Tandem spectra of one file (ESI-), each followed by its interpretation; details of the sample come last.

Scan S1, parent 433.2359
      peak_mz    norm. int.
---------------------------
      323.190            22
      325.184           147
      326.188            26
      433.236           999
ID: The ion is C21H38O7P-. A better scan would help confirm this.

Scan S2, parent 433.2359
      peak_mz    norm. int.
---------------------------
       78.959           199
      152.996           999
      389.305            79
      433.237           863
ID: A weak lead: LPA 18:2, C21H39O7P, [M-H]-. Estimated probability 0.84.
Fragment ions: 78.959: O3P-; 152.996: C3H6O5P-; 433.237: precursor

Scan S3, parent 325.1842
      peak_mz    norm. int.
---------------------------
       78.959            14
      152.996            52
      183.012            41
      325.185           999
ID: The ion is C18H29O3S-. A better scan would help confirm this.

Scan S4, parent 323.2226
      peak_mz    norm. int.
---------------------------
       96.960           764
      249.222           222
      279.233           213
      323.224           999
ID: C19H31O4-; most likely C19H32O4 as [M-H]-. No structure assigned.

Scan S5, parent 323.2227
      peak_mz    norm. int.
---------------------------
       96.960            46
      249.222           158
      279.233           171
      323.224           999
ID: C19H31O4-; most likely C19H32O4 as [M-H]-. No structure assigned. Estimated probability 0.84.
Chance of each structure for C19H32O4 [M-H]-: Protolichesterinic acid, C=C1C(=O)OC(CCCCCCCCCCCCC)C1C(=O)O (0.29); 2-methylidene-3-[(Z)-tetradec-5-enyl]butanedioic acid, C=C(C(=O)O)C(CCCCC=CCCCCCCCC)C(=O)O (0.06); none of these (0.65)
Fragment ions: 249.222: C17H29O- (loss of C2H2O3); 279.233: C18H31O2- (loss of CO2); 323.224: precursor

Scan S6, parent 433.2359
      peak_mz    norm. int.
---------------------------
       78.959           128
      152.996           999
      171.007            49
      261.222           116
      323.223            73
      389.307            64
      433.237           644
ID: A weak lead: LPA 18:2, C21H39O7P, [M-H]-. Estimated probability 0.82.
Fragment ions: 78.959: O3P-; 152.996: C3H6O5P-; 171.007: C3H8O6P-; 261.222: C18H29O-; 323.223: C19H31O4-; 433.237: precursor

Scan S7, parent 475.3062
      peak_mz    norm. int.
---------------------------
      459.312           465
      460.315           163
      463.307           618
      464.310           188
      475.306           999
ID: Ion formula probably C28H43O6-. A better scan would help confirm this.

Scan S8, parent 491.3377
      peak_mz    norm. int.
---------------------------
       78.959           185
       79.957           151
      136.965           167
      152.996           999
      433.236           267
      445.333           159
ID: The ion is C29H47O6-. A better scan would help confirm this. Much of the strong signal is not assigned to this ion.

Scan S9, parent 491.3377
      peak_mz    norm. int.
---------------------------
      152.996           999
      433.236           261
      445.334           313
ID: Ion formula probably C29H47O6-.

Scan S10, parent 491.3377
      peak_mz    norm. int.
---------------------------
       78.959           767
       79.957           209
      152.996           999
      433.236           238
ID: The ion is C29H47O6-. A better scan would help confirm this. Much of the strong signal is not assigned to this ion.

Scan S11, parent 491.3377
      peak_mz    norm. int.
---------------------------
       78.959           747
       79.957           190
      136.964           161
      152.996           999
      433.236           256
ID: The ion is C29H47O6-. A better scan would help confirm this. Much of the strong signal is not assigned to this ion.

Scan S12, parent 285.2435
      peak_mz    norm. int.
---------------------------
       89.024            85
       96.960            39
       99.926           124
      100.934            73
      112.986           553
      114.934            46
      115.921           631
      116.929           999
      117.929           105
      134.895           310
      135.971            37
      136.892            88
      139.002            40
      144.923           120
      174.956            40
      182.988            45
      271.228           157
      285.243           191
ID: Ion formula probably C17H33O3-. Much of the strong signal is not assigned to this ion.

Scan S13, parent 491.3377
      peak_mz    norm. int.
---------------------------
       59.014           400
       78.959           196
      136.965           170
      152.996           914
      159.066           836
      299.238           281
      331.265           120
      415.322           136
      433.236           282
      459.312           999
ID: Ion formula probably C29H47O6-. Estimated probability 0.66.
Fragment ions: 59.014: C2H3O2-; 159.066: C7H11O4-; 299.238: C21H31O-; 331.265: C22H35O2-; 415.322: C27H43O3- (loss of C2H4O3); 459.312: C28H43O5- (loss of CH4O)

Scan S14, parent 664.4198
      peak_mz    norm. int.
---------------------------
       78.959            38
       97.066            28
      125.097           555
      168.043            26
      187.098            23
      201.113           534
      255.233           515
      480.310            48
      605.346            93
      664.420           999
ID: A weak lead: PC 25:1;O2, C33H64NO10P, [M-H]-. Estimated probability 0.57.
Fragment ions: 78.959: O3P-; 97.066: C6H9O-; 125.097: C8H13O-; 168.043: C4H11NO4P-; 187.098: C9H15O4-; 201.113: C10H17O4-; 255.233: C16H31O2-; 480.310: C23H47NO7P-; 605.346: C30H54O10P- (loss of C3H9N); 664.420: precursor

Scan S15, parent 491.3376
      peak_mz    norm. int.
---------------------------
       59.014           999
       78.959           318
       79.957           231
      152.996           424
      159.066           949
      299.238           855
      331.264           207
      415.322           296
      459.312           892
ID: Ion formula probably C29H47O6-. Estimated probability 0.66.
Fragment ions: 59.014: C2H3O2-; 159.066: C7H11O4-; 299.238: C21H31O-; 331.264: C22H35O2-; 415.322: C27H43O3- (loss of C2H4O3); 459.312: C28H43O5- (loss of CH4O)

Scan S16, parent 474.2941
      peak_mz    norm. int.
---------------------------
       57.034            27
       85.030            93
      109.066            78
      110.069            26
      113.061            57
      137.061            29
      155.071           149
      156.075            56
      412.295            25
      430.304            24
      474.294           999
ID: C28H41O6-; most likely C28H42O6 as [M-H]-. No structure assigned. What was isolated is the M+1 isotope of that ion. Estimated probability 0.91.

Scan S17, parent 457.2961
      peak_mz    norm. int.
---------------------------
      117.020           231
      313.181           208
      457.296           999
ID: C28H41O5-; most likely C28H42O5 as [M-H]-. No structure assigned. A better scan would help confirm this. Estimated probability 0.79.
Fragment ions: 117.020: C4H5O4-; 313.181: C20H25O3-; 457.296: precursor

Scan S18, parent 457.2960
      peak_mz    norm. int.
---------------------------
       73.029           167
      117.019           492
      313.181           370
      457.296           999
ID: C28H41O5-; most likely C28H42O5 as [M-H]-. No structure assigned. A better scan would help confirm this. Estimated probability 0.79.
Fragment ions: 73.029: C3H5O2-; 117.019: C4H5O4-; 313.181: C20H25O3-; 457.296: precursor

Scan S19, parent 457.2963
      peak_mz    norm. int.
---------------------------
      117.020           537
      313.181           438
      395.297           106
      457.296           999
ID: C28H41O5-; most likely C28H42O5 as [M-H]-. No structure assigned. A better scan would help confirm this. Estimated probability 0.79.
Fragment ions: 117.020: C4H5O4-; 313.181: C20H25O3-; 395.297: C27H39O2- (loss of CH2O3); 457.296: precursor

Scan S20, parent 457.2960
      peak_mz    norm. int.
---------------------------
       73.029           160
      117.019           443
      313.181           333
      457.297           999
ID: C28H41O5-; most likely C28H42O5 as [M-H]-. No structure assigned. A better scan would help confirm this. Estimated probability 0.79.
Fragment ions: 73.029: C3H5O2-; 117.019: C4H5O4-; 313.181: C20H25O3-; 457.297: precursor

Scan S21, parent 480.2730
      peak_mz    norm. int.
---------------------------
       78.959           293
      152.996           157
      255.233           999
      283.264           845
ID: Likely the lipid PC 14:0 (C22H44NO8P, [M-H]-). Estimated probability 0.78.
Fragment ions: 78.959: O3P-; 152.996: C3H6O5P-; 255.233: C16H31O2-; 283.264: C18H35O2-

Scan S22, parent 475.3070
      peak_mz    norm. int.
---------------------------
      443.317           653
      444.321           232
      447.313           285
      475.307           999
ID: Ion formula probably C28H43O6-. A better scan would help confirm this.

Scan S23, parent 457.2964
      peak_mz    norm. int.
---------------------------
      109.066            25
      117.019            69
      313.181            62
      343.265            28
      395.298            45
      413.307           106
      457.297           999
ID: C28H41O5-; most likely C28H42O5 as [M-H]-. No structure assigned. Estimated probability 0.84.
Fragment ions: 109.066: C7H9O-; 117.019: C4H5O4-; 313.181: C20H25O3-; 343.265: C23H35O2-; 413.307: C27H41O3- (loss of CO2); 457.297: precursor

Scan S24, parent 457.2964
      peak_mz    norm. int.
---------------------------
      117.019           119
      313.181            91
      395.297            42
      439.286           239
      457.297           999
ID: C28H41O5-; most likely C28H42O5 as [M-H]-. No structure assigned. Estimated probability 0.85.
Fragment ions: 117.019: C4H5O4-; 313.181: C20H25O3-; 395.297: C27H39O2- (loss of CH2O3); 439.286: C28H39O4- (loss of H2O); 457.297: precursor

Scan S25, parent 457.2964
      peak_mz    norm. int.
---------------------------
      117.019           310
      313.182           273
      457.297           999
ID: C28H41O5-; most likely C28H42O5 as [M-H]-. No structure assigned. A better scan would help confirm this. Estimated probability 0.79.
Fragment ions: 117.019: C4H5O4-; 313.182: C20H25O3-; 457.297: precursor
